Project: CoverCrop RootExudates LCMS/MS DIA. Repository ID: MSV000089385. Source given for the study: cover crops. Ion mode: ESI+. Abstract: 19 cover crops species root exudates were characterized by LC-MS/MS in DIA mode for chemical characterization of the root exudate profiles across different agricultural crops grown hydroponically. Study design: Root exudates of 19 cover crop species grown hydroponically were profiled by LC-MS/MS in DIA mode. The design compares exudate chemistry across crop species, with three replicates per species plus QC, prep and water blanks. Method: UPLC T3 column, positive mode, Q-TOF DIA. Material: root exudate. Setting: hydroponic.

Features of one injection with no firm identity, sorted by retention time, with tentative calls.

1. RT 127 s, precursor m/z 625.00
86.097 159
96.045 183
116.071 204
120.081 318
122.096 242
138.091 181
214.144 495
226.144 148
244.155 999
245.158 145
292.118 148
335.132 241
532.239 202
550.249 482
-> Likely inorganic or metal-containing ion. A better scan would help confirm this.

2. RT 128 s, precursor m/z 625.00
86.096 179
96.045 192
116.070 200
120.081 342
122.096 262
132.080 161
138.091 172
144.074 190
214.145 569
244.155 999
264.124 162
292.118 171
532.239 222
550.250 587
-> Likely inorganic or metal-containing ion. A better scan would help confirm this.

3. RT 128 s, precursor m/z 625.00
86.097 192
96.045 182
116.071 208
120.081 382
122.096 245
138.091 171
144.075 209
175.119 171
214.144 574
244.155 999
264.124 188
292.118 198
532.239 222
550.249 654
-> Likely inorganic or metal-containing ion. A better scan would help confirm this.

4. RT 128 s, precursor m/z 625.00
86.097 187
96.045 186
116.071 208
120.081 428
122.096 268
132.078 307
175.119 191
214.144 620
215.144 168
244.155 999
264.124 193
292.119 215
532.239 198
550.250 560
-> Likely inorganic or metal-containing ion. A better scan would help confirm this.

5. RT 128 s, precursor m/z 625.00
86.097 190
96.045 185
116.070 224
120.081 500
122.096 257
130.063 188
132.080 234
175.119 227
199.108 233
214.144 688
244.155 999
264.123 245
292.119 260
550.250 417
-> Likely inorganic or metal-containing ion. A better scan would help confirm this.

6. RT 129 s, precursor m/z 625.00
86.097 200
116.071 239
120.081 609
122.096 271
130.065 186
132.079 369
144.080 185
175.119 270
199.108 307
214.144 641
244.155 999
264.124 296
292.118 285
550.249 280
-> Likely inorganic or metal-containing ion. A better scan would help confirm this.

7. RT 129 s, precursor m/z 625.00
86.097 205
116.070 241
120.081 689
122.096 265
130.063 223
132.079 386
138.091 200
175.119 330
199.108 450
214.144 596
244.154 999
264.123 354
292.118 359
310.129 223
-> Likely inorganic or metal-containing ion. A better scan would help confirm this.

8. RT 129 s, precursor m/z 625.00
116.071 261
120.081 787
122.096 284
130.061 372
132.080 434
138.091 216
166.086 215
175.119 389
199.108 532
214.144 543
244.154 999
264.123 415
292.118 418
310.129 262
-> Likely inorganic or metal-containing ion. A better scan would help confirm this.

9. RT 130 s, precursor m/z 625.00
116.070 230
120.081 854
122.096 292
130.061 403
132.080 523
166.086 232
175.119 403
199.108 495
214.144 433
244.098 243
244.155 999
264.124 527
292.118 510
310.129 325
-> Likely inorganic or metal-containing ion. A better scan would help confirm this.

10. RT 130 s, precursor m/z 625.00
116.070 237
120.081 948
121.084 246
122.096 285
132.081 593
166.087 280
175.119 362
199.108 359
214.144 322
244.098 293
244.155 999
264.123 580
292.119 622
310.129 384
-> Likely inorganic or metal-containing ion. A better scan would help confirm this.

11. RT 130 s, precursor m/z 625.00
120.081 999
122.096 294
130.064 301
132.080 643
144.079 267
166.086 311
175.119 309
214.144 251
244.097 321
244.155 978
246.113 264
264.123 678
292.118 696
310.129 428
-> Likely inorganic or metal-containing ion. A better scan would help confirm this.

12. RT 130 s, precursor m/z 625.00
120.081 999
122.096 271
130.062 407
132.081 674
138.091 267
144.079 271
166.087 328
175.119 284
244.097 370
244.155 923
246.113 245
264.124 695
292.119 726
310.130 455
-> Likely inorganic or metal-containing ion. A better scan would help confirm this.

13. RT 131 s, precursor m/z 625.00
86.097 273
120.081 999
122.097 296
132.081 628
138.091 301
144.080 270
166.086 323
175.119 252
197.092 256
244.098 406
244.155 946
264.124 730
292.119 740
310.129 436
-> Likely inorganic or metal-containing ion. A better scan would help confirm this.

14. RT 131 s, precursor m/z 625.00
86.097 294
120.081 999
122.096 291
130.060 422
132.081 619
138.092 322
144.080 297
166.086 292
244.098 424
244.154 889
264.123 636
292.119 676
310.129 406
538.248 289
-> Likely inorganic or metal-containing ion. A better scan would help confirm this.

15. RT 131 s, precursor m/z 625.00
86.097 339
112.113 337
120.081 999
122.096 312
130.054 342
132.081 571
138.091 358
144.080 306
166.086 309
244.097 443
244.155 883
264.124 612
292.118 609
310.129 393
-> Likely inorganic or metal-containing ion. A better scan would help confirm this.

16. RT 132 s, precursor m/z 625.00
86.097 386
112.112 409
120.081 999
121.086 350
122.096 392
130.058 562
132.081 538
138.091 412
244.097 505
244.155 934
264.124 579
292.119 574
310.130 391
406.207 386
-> Likely inorganic or metal-containing ion. A better scan would help confirm this.

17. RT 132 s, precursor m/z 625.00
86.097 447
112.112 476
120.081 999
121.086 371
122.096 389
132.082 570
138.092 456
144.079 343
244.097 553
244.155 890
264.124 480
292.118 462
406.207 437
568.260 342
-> Likely inorganic or metal-containing ion. A better scan would help confirm this.

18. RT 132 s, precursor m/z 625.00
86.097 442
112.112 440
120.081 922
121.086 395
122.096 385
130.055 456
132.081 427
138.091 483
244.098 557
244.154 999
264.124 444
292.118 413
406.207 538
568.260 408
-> Likely inorganic or metal-containing ion. A better scan would help confirm this.

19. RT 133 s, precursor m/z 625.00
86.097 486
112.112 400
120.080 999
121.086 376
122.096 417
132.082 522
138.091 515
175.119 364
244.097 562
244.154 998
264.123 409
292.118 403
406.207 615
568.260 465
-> Likely inorganic or metal-containing ion. A better scan would help confirm this.

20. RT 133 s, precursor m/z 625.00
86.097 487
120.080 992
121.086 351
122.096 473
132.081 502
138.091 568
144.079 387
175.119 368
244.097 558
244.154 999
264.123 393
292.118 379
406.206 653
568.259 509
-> Likely inorganic or metal-containing ion. A better scan would help confirm this.

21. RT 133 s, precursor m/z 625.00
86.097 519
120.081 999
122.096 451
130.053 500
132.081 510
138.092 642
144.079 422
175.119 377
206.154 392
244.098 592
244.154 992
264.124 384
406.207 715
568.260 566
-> Likely inorganic or metal-containing ion. A better scan would help confirm this.

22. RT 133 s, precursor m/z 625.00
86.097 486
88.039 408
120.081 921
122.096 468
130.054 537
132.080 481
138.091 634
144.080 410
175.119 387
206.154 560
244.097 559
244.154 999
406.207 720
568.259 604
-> Likely inorganic or metal-containing ion. A better scan would help confirm this.

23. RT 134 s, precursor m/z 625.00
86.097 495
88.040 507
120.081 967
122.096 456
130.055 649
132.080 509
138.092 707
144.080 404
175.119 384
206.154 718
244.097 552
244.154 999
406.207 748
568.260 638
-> Likely inorganic or metal-containing ion. A better scan would help confirm this.

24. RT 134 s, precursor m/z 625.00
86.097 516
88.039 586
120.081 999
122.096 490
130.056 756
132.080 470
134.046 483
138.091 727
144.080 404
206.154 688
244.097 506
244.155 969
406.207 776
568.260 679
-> Likely inorganic or metal-containing ion. A better scan would help confirm this.

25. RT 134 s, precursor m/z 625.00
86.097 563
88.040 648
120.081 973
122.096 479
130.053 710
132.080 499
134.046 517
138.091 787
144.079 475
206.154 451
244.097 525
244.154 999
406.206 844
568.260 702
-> Likely inorganic or metal-containing ion. A better scan would help confirm this.

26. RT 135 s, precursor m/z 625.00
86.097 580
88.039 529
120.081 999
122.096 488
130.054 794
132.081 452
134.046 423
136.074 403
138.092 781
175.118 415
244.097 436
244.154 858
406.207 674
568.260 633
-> Likely inorganic or metal-containing ion. A better scan would help confirm this.

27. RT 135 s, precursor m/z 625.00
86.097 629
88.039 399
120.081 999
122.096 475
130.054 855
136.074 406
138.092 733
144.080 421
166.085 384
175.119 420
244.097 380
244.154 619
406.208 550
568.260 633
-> Likely inorganic or metal-containing ion. A better scan would help confirm this.

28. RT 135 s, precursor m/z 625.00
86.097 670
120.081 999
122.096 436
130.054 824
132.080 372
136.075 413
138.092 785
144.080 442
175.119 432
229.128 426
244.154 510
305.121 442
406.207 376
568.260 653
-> Likely inorganic or metal-containing ion. A better scan would help confirm this.

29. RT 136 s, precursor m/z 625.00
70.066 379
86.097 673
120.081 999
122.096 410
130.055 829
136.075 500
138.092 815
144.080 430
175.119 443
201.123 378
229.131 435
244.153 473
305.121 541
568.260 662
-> Likely inorganic or metal-containing ion. A better scan would help confirm this.
